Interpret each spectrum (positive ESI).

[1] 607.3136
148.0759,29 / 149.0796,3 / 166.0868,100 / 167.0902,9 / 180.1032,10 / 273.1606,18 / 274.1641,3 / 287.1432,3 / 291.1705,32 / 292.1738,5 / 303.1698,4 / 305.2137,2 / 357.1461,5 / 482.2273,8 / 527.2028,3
C33H43N4O7+; most likely C33H42N4O7 as [M+H]+. No structure assigned. Class: Tetrapyrroles and derivatives. (p = 0.73). RT = 4.9 min.
Fragment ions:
- 357.1461 = C19H21N2O5+
- 291.1705 = C16H23N2O3+
- 273.1606 = C16H21N2O2+
- 180.1032 = C10H14NO2+
- 166.0868 = C9H12NO2+
- 148.0759 = C9H10NO+

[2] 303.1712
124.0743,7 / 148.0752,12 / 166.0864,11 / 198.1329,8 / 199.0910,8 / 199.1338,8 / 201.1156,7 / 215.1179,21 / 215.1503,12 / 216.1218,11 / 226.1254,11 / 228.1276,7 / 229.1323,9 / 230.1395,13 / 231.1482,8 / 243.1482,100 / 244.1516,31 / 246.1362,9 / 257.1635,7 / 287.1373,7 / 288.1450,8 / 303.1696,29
Ion formula C17H23N2O3+; adduct and structure open. This scan alone may not settle the call. RT = 5.0 min

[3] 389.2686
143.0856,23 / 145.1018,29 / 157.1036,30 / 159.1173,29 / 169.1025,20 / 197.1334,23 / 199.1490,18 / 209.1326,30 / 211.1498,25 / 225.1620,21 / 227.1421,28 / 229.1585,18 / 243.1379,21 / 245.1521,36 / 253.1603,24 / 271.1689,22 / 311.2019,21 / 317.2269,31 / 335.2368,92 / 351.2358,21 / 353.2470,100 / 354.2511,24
Ion formula C24H37O4+; adduct and structure open. Class: Steroids and steroid derivatives. (p = 1.00). RT = 5.0 min.
Fragment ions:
- 335.2368 = C24H31O+ (3 H2O lost)
- 317.2269 = C24H29+ (H8O4 lost)
- 311.2019 = C21H27O2+ (C3H10O2 lost)
- 243.1379 = C16H19O2+
- 211.1498 = C16H19+
- 209.1326 = C16H17+
- 199.1490 = C15H19+
- 197.1334 = C15H17+
- 169.1025 = C13H13+
- 159.1173 = C12H15+
- 145.1018 = C11H13+
- 143.0856 = C11H11+

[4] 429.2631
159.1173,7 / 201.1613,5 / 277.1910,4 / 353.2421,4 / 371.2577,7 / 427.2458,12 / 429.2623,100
Tentative composition C24H38NaO5+. RT = 5.1 min

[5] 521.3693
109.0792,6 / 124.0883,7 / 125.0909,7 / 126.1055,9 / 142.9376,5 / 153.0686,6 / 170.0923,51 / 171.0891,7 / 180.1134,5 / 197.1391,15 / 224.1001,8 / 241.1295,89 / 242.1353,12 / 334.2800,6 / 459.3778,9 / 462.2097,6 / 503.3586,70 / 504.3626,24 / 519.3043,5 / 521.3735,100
C28H49N4O5+; most likely C28H48N4O5 as [M+H]+. No structure assigned. This scan alone may not settle the call. (p = 0.85). RT = 5.1 min.
Structure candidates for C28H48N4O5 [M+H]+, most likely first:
- CCCCCCC(O)CC=CCCCCCCCC(=O)NCCC(=O)NC(Cc1cncn1C)C(=O)O (in silico) (13%)
- something else (87%)
Fragment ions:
- 521.3735 = C28H49N4O5+ precursor
- 241.1295 = C10H17N4O3+
- 180.1134 = C9H14N3O+
- 171.0891 = C6H11N4O2+
- 170.0923 = C7H12N3O2+
- 124.0883 = C6H10N3+

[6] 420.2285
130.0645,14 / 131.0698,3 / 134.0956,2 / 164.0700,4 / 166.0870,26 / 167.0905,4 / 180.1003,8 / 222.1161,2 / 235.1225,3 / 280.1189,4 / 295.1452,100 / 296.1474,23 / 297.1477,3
Tentative composition C25H30N3O3+. Another ion of the same compound would help confirm this. (p = 0.82). RT = 5.2 min.
Fragment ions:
- 295.1452 = C18H19N2O2+
- 166.0870 = C9H12NO2+

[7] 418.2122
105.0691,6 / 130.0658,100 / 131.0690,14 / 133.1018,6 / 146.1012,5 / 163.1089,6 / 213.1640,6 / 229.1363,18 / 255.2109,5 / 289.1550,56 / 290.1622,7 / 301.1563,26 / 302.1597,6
C25H28N3O3+; most likely C25H27N3O3 as [M+H]+. No structure assigned. (p = 0.88). RT = 5.6 min.
Fragment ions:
- 301.1563 = C17H21N2O3+
- 289.1550 = C16H21N2O3+
- 213.1640 = C16H21+
- 163.1089 = C6H15N2O3+
- 133.1018 = C10H13+
- 130.0658 = C9H8N+

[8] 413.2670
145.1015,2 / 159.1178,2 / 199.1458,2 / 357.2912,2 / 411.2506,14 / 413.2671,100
Ion formula C24H38NaO4+; adduct and structure open. RT = 5.6 min

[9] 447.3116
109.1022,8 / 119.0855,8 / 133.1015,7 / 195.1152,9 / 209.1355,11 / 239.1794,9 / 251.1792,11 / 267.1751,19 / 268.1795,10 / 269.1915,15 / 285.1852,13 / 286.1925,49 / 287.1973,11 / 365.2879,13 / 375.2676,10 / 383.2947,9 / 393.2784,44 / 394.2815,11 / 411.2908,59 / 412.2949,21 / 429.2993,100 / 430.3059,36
Tentative composition C27H43O5+. Another ion of the same compound would help confirm this. RT = 5.7 min

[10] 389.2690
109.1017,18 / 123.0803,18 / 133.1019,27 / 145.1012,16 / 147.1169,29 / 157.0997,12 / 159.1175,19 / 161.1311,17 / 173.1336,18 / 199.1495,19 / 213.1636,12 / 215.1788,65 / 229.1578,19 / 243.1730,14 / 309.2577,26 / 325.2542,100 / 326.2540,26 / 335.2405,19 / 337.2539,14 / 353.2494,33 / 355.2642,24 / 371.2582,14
Tentatively 3,12-Diketocholanic acid, CC(CCC(=O)O)C1CCC2C3CCC4CC(=O)CCC4(C)C3CC(=O)C12C or a related isomer (C24H36O4, [M+H]+). Class: Steroids and steroid derivatives. (p = 0.51). RT = 5.8 min.
Structure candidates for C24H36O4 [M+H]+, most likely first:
- 3,12-Diketocholanic acid, CC(CCC(=O)O)C1CCC2C3CCC4CC(=O)CCC4(C)C3CC(=O)C12C (40%)
- 7,12-Dioxo-5beta-cholan-24-oic acid, CC(CCC(=O)O)C1CCC2C3C(=O)CC4CCCCC4(C)C3CC(=O)C12C (4%)
- something else (56%)
Fragment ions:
- 371.2582 = C24H35O3+ (H2O lost)
- 353.2494 = C24H33O2+ (2 H2O lost)
- 325.2542 = C23H33O+ (CH2O2 + H2O lost)
- 309.2577 = C23H33+ (CH4O4 lost)
- 199.1495 = C15H19+
- 173.1336 = C13H17+
- 159.1175 = C12H15+
- 147.1169 = C11H15+
- 145.1012 = C11H13+
- 133.1019 = C10H13+
- 123.0803 = C8H11O+
- 109.1017 = C8H13+

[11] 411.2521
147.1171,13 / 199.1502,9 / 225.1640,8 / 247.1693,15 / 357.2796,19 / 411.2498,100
Tentative composition C24H36NaO4+. This scan alone may not settle the call. (p = 0.76). RT = 5.8 min.
Fragment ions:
- 411.2498 = C24H36NaO4+ precursor
- 247.1693 = C16H23O2+
- 225.1640 = C17H21+
- 147.1171 = C11H15+

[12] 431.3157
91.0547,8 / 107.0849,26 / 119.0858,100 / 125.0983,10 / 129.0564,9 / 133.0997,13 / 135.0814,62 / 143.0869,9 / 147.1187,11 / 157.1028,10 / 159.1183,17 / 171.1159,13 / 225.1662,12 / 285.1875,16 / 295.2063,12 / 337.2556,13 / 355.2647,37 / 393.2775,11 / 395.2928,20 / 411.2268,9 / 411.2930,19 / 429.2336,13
Ion formula C27H43O4+; adduct and structure open. Class: Steroids and steroid derivatives. This scan alone may not settle the call. (p = 0.98). RT = 5.9 min.
Structure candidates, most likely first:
- CC(CCCC(C)C1CCC2C3C(O)CC4CC(O)C(O)CC4(C)C3CC(O)C12C)C(=O)O as [M+H-2H2O]+ (12%)
- CC1=C(CCC(C)CO)OC2CC3C4CCC5CC(O)CCC5(C)C4CC(=O)C3(C)C12 as [M+H]+ (5%)
- something else (83%)
Fragment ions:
- 355.2647 = C24H35O2+ (C3H8O2 lost)
- 159.1183 = C12H15+
- 143.0869 = C11H11+
- 135.0814 = C9H11O+
- 119.0858 = C9H11+
- 91.0547 = C7H7+

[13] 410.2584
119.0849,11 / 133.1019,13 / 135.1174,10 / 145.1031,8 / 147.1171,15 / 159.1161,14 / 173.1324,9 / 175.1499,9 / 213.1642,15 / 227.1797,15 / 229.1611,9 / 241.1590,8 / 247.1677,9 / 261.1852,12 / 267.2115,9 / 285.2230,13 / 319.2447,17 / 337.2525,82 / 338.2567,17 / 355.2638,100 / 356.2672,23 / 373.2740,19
Small ions: 173.1324 C13H17+, 147.1171 C11H15+, 135.1174 C10H15+, 133.1019 C10H13+. Formula: undetermined. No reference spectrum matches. RT = 6.2 min

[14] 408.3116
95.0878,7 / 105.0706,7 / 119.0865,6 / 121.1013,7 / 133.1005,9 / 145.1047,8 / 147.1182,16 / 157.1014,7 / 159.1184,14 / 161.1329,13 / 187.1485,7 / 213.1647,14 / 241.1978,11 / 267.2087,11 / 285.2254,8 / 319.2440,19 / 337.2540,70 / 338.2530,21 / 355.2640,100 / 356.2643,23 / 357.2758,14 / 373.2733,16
Tentatively 7alpha-hydroxy-3-oxo-5beta-cholan-24-oate, CC(CCC(=O)O)C1CCC2C3C(O)CC4CC(=O)CCC4(C)C3CCC12C or a related isomer (C24H38O4, [M+NH4]+). (p = 0.67). RT = 6.2 min.
Structure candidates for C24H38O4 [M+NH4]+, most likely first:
- 7alpha-hydroxy-3-oxo-5beta-cholan-24-oate, CC(CCC(=O)O)C1CCC2C3C(O)CC4CC(=O)CCC4(C)C3CCC12C (40%)
- 12alpha-hydroxy-3-oxo-5beta-cholan-24-oate, CC(CCC(=O)O)C1CCC2C3CCC4CC(=O)CCC4(C)C3CC(O)C12C (24%)
- 3beta-Hydroxy-11-oxo-5beta-cholan-24-oic Acid, CC(CCC(=O)O)C1CCC2C3CCC4CC(O)CCC4(C)C3C(=O)CC12C (6%)
- CC(CCC(=O)O)C1CCC2C3CC(=O)C4CC(O)CCC4(C)C3CCC12C (5%)
- something else (25%)
Fragment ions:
- 355.2640 = C24H35O2+ (2 H2O + NH3 lost)
- 337.2540 = C24H33O+ (H9NO3 lost)
- 319.2440 = C24H31+ (H11NO4 lost)
- 213.1647 = C16H21+
- 187.1485 = C14H19+
- 161.1329 = C12H17+
- 159.1184 = C12H15+
- 157.1014 = C12H13+
- 147.1182 = C11H15+
- 121.1013 = C9H13+
- 119.0865 = C9H11+
- 105.0706 = C8H9+

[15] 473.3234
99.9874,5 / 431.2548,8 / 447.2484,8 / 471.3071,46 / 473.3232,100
Ion formula C27H46NaO5+; adduct and structure open. This scan alone may not settle the call. RT = 6.2 min

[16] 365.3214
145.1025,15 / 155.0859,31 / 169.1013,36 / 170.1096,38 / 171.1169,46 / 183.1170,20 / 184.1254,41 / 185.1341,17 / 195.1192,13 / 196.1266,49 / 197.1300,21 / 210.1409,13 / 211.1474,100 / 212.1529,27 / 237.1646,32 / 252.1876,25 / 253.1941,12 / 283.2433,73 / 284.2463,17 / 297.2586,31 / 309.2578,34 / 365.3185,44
Tentative composition C27H41+. (p = 0.75). RT = 6.8 min.
Structure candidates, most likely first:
- Cc1cc2c(c3c1C(C(C)CCCC(C)C)CC3)CCC1CC(O)CCC21C as [M+H-H2O]+ (9%)
- Cc1c2c(cc3c1CCC1(C)C3CCC1C(C)CCCC(C)C)C=CCC2 as [M+H]+ (5%)
- something else (86%)
Fragment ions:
- 365.3185 = C27H41+ precursor
- 309.2578 = C23H33+ (C4H8 lost)
- 297.2586 = C22H33+ (C5H8 lost)
- 283.2433 = C21H31+ (C6H10 lost)
- 252.1876 = C19H24+•
- 237.1646 = C18H21+
- 210.1409 = C16H18+•
- 185.1341 = C14H17+
- 184.1254 = C14H16+•
- 183.1170 = C14H15+
- 171.1169 = C13H15+
- 170.1096 = C13H14+•
- 169.1013 = C13H13+
- 155.0859 = C12H11+
- 145.1025 = C11H13+

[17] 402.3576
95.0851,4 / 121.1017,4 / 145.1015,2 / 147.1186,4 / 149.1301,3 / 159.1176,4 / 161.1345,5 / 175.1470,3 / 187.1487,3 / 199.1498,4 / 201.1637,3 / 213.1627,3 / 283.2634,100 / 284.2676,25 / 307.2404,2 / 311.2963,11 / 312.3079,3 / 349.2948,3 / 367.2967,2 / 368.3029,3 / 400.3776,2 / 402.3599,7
Tentative composition C23H48NO4+. (p = 0.80). RT = 6.8 min.
Fragment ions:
- 402.3599 = C23H48NO4+ precursor
- 311.2963 = C20H39O2+ (C3H9NO2 lost)
- 283.2634 = C18H35O2+
- 159.1176 = C12H15+
- 121.1017 = C9H13+

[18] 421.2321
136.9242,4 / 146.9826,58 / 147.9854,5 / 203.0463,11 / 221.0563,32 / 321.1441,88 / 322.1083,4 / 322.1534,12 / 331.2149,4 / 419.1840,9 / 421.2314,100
Formula: undetermined. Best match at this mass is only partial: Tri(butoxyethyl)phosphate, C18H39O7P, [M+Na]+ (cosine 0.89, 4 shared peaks). RT = 6.9 min

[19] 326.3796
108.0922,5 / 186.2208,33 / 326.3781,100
Ion formula C22H48N+; adduct and structure open. This scan alone may not settle the call. RT = 7.4 min

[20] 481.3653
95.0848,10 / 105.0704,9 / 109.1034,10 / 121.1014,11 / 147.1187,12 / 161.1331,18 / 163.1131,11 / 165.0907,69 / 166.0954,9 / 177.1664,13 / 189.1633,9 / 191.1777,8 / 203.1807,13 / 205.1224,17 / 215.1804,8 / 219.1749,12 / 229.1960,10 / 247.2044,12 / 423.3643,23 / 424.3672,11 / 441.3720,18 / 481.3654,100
C30H50NaO3+; most likely C30H50O3 as [M+Na]+. No structure assigned. This scan alone may not settle the call. (p = 0.76). RT = 7.4 min.
Fragment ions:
- 481.3654 = C30H50NaO3+ precursor
- 423.3643 = C30H47O+ (H3NaO2 lost)
- 247.2044 = C15H28NaO+
- 229.1960 = C17H25+
- 219.1749 = C15H23O+
- 215.1804 = C16H23+
- 205.1224 = C13H17O2+
- 203.1807 = C15H23+
- 163.1131 = C11H15O+
- 161.1331 = C12H17+
- 121.1014 = C9H13+
- 105.0704 = C8H9+

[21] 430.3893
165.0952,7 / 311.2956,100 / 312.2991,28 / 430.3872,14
Ion formula C25H52NO4+; adduct and structure open. This scan alone may not settle the call. (p = 0.94). RT = 7.5 min.
Fragment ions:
- 430.3872 = C25H52NO4+ precursor
- 311.2956 = C20H39O2+

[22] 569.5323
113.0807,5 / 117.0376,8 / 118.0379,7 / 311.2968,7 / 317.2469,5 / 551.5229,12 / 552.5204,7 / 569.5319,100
Likely inorganic or metal-containing ion. This scan alone may not settle the call. (p = 0.78). RT = 8.5 min

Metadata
Organism or sample type: Acinonyx jubatus
Mass spectrometer: maXis
Study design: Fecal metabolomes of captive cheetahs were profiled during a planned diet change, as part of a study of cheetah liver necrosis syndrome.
Method: C18 UHPLC, maXis Q-TOF, positive mode
Extract: 50% methanol
Material: feces
Treatment: diet transition phase 2
Study: SEED - Cheetah diet / livers necrosis study - Ion Identity Networking
